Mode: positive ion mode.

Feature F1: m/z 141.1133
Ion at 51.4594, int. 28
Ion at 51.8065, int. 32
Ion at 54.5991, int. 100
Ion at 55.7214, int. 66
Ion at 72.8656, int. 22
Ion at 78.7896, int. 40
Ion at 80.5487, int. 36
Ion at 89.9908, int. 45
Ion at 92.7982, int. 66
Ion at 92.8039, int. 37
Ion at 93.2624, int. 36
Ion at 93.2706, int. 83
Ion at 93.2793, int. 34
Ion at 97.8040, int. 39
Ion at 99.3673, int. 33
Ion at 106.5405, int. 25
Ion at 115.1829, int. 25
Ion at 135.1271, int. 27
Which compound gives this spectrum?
Tentative composition C6H13N4+. This scan alone may not settle the call. Some main peaks are unassigned, so the spectrum may be mixed. It comes off at 12.3 min.

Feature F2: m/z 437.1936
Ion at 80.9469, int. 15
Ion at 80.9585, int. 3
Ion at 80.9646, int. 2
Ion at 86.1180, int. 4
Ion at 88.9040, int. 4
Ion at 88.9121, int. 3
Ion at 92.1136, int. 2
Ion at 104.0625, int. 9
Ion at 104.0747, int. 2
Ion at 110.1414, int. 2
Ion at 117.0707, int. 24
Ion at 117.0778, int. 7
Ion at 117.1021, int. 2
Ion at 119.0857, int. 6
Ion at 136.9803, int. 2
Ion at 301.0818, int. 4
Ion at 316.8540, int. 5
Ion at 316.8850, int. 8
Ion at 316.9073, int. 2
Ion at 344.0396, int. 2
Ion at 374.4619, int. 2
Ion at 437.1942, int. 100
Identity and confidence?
Tentative composition C24H30NaO6+. This scan alone may not settle the call. It comes off at 10.4 min.

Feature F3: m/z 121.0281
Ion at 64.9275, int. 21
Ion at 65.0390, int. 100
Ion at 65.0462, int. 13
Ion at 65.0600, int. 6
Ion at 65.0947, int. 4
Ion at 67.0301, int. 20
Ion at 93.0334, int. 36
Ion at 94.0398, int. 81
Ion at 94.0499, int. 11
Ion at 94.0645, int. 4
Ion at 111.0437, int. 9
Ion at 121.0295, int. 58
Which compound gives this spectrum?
Composition C7H5O2+; not identified further. It comes off at 13.1 min.

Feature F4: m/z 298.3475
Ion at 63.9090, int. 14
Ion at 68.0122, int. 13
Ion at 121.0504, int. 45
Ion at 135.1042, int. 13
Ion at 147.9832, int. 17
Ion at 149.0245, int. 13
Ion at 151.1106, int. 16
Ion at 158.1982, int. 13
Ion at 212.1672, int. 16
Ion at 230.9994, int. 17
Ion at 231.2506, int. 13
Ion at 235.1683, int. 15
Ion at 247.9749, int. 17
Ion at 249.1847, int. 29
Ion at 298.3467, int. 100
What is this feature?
Tentative composition C20H44N+. This scan alone may not settle the call. Some main peaks are unassigned, so the spectrum may be mixed. It comes off at 12.1 min.

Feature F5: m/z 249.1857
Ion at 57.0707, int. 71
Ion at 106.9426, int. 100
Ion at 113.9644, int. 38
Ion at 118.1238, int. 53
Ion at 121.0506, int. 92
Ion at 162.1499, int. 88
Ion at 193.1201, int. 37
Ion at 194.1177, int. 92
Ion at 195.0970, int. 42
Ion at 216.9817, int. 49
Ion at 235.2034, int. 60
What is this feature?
Tentative composition C16H25O2+. This scan alone may not settle the call. Some main peaks are unassigned, so the spectrum may be mixed. It comes off at 12.1 min.

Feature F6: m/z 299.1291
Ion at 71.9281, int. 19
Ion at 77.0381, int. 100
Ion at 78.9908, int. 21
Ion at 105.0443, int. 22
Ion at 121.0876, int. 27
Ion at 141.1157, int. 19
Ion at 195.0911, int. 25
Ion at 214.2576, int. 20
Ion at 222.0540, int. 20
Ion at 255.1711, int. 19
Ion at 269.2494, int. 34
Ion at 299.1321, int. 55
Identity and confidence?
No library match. No formula scored well. It comes off at 10.9 min.

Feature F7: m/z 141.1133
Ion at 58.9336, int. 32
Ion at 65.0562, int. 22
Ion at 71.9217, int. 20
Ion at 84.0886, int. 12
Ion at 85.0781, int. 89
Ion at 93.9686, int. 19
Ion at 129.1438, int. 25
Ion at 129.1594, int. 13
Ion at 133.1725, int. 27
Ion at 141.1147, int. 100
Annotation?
Tentative composition C6H13N4+. Some main peaks are unassigned, so the spectrum may be mixed. It comes off at 10.3 min.

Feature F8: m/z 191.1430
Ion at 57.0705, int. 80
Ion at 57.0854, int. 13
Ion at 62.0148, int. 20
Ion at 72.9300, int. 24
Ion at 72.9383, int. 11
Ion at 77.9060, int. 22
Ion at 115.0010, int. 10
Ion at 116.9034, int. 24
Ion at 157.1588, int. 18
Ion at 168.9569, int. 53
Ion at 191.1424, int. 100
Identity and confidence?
Tentative composition C13H19O+. This scan alone may not settle the call. It comes off at 13.2 min.

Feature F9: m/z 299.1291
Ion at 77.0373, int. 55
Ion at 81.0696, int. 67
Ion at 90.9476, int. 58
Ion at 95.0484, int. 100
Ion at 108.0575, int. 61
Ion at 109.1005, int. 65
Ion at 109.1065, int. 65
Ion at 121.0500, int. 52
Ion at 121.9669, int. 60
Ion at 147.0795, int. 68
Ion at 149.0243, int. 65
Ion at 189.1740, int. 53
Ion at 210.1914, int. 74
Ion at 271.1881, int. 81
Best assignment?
Composition C19H15N4+; not identified further. This scan alone may not settle the call. Some main peaks are unassigned, so the spectrum may be mixed. It comes off at 11.9 min.

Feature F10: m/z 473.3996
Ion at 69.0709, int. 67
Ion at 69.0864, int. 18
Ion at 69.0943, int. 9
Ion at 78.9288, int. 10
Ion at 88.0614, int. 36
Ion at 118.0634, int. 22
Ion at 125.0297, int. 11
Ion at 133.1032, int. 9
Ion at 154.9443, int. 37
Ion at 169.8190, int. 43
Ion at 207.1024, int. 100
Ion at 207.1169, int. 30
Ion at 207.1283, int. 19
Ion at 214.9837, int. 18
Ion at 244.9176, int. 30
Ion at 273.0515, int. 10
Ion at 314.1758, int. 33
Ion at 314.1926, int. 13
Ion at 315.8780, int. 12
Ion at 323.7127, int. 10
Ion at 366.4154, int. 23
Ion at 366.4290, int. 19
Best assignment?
Tentatively alpha-TOCHOPHERYL ACETATE, CC(=O)Oc1c(C)c(C)c2c(c1C)CCC(C)(CCCC(C)CCCC(C)CCCC(C)C)O2 or a related isomer (C31H52O3, [M+H]+). Some main peaks are unassigned, so the spectrum may be mixed. It comes off at 10.8 min.

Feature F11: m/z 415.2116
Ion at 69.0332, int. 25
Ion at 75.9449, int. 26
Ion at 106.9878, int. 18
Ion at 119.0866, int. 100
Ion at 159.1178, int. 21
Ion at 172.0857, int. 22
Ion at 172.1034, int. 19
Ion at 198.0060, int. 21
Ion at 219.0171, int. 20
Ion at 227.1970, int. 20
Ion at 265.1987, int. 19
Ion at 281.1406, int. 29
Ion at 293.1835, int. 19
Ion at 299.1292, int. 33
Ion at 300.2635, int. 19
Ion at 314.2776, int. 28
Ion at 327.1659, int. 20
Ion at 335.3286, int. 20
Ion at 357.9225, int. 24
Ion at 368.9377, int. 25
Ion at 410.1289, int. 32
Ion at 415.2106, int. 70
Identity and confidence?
Tentative composition C24H31O6+. This scan alone may not settle the call. Some main peaks are unassigned, so the spectrum may be mixed. It comes off at 10.5 min.

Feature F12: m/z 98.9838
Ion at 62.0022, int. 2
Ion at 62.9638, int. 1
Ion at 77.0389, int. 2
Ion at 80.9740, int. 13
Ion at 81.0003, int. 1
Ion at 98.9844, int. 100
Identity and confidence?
Tentative composition CH4ClO3+. This scan alone may not settle the call. It comes off at 9.8 min.
Assigned peaks: 62.9638: CClO+ loss of 2 H2O; 80.9740: CH2ClO2+ loss of H2O; 98.9844: CH4ClO3+ precursor
Possible structures for CH3ClO3 [M+H]+ (probability): chloromethanetriol, OC(O)(O)Cl (0.25); other (0.75)

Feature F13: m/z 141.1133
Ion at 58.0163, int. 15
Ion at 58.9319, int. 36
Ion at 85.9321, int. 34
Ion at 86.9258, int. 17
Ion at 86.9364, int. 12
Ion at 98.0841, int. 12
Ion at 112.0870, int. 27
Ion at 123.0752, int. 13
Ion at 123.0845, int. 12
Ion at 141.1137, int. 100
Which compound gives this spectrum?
Tentative composition C6H13N4+. Some main peaks are unassigned, so the spectrum may be mixed. It comes off at 11.2 min.

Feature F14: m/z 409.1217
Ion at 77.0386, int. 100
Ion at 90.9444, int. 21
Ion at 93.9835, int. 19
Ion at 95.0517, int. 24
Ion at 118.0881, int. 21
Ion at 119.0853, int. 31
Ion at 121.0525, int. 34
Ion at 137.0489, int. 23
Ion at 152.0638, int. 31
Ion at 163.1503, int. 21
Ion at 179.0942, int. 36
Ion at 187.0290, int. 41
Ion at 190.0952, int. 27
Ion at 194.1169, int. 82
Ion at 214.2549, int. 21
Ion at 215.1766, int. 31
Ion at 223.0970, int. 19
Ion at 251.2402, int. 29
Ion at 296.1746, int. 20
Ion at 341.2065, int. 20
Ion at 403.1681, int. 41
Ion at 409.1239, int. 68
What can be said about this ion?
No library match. No formula scored well. It comes off at 10.1 min.

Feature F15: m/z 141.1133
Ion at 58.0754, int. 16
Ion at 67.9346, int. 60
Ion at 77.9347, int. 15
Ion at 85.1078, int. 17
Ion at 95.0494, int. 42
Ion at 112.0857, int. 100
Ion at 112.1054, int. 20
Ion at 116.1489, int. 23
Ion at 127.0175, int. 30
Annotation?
Tentative composition C6H13N4+. This scan alone may not settle the call. Some main peaks are unassigned, so the spectrum may be mixed. It comes off at 11.6 min.

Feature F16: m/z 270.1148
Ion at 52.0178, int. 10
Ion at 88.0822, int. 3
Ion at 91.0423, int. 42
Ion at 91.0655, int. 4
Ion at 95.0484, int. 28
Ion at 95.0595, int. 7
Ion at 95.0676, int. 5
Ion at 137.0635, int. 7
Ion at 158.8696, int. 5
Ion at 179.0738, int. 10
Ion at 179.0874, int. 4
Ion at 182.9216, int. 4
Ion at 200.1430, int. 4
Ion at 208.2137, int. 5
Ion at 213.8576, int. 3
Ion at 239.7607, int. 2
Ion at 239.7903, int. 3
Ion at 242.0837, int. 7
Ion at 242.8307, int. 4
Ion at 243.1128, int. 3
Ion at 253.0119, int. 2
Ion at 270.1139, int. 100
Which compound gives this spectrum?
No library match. Ranked ion formulas (unconfirmed): C13H20NO3S+, score 0.14. Losses from the precursor: C2H4 to 242.0837. It comes off at 9.6 min.

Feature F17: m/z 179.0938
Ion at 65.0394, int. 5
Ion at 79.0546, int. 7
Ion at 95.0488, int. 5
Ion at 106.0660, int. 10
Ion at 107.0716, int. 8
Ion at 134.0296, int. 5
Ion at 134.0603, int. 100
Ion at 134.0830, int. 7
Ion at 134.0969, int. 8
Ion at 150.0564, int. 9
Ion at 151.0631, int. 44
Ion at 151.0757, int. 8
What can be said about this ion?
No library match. No formula scored well. Losses from the precursor: C2H4 to 151.0631. It comes off at 9.9 min.

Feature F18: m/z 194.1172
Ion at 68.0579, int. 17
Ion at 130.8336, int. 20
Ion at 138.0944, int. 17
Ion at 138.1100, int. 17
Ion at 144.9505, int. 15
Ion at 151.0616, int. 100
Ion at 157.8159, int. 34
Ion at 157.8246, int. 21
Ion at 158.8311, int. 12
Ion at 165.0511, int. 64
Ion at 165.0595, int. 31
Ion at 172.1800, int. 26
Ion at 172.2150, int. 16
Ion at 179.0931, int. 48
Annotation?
Ion C11H16NO2+, likely [M+H]+ of C11H15NO2; structure open. Some main peaks are unassigned, so the spectrum may be mixed. It comes off at 10.9 min.

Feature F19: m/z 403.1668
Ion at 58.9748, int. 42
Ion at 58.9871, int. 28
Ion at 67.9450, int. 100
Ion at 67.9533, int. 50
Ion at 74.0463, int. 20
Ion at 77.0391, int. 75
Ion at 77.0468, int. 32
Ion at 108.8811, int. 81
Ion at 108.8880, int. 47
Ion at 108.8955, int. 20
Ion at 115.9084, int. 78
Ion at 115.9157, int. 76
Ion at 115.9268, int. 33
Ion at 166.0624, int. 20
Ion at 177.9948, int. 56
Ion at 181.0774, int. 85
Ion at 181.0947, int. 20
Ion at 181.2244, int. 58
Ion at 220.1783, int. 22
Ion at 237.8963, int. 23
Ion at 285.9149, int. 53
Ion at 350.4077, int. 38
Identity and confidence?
Tentative composition C25H19N6+. This scan alone may not settle the call. Some main peaks are unassigned, so the spectrum may be mixed. It comes off at 10.1 min.

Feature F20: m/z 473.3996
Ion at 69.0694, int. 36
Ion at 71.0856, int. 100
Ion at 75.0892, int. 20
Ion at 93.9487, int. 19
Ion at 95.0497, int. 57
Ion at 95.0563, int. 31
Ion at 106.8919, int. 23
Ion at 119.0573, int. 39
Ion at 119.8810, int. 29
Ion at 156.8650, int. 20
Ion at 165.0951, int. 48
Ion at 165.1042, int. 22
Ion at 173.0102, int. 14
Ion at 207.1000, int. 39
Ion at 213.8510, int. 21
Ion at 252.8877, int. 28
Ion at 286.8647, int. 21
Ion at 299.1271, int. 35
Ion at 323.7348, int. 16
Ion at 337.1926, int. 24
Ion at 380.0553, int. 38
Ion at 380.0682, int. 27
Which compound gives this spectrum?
[M+H]+ of C31H52O3: alpha-TOCHOPHERYL ACETATE, CC(=O)Oc1c(C)c(C)c2c(c1C)CCC(C)(CCCC(C)CCCC(C)CCCC(C)C)O2, or an isomer much like it. Some main peaks are unassigned, so the spectrum may be mixed. It comes off at 11.8 min.

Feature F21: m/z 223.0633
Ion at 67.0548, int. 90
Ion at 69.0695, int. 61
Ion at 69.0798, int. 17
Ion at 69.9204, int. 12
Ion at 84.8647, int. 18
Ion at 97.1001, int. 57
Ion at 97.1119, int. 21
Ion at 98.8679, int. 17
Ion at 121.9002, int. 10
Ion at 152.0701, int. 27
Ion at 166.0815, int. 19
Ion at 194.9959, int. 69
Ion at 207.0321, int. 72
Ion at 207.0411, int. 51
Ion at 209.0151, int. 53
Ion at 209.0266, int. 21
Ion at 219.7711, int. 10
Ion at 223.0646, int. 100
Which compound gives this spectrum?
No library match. No formula scored well. It comes off at 13.0 min.

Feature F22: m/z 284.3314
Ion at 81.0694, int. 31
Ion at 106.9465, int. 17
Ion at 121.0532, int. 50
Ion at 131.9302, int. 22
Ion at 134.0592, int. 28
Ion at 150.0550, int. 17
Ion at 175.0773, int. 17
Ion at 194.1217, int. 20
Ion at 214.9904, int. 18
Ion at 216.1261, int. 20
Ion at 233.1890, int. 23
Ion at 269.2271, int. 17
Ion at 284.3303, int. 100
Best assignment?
Composition C19H42N+; not identified further. This scan alone may not settle the call. Some main peaks are unassigned, so the spectrum may be mixed. It comes off at 12.7 min.

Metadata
Organism: Bacillus subtilis
Instrument: 6545 Q-TOF LC/MS
Study design: Bacillus subtilis 3610 was grown with or without the tetrazolium salt TTC, which induces antimicrobial activity against Ralstonia solanacearum. Extracts were profiled by LC-MS and molecular networking to find induced metabolites.
Preparation in this study: Culture extracts analysed by LC-MS/MS on an Agilent 6545 Q-TOF.
This injection: strain: NCIB 3610
Data set: Bacillus subtilis 3610 TTC induction preliminary results v1
Tags: Bacillus, Tetrazolium salt, Antagonism, Antimicrobial induction
